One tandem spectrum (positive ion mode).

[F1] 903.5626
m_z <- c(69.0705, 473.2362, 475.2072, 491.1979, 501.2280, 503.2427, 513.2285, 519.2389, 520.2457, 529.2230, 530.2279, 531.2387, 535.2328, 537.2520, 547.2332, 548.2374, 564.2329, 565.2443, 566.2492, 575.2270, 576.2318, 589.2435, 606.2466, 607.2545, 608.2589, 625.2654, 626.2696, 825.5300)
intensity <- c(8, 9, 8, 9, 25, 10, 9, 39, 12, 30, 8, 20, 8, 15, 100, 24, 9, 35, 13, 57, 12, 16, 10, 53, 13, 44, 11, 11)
Small ions: 69.0705 C5H9+. No formula scored well. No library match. tR 10.9 min.

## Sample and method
Source: Euphorbiaceae
Acquired on: Q-Exactive Plus
Study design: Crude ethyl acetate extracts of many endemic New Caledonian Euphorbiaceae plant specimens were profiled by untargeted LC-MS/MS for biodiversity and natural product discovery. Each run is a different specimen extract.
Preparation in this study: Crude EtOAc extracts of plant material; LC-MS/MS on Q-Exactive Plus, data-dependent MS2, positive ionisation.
Setting: New Caledonia
Material: plant crude extract
Extract: ethyl acetate
Method: Q-Exactive Plus, ddMS2, positive mode
Title: New Caledonian Euphorbiaceae part2
Repository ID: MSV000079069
